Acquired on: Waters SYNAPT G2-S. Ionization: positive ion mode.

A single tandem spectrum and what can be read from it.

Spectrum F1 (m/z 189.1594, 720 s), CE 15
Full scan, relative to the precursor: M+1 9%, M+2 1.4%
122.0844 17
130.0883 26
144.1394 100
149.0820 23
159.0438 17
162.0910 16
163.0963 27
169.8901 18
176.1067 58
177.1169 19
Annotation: Best ion formula, uncertain: C9H21N2O2+. Much of the strong signal is not assigned to this ion.
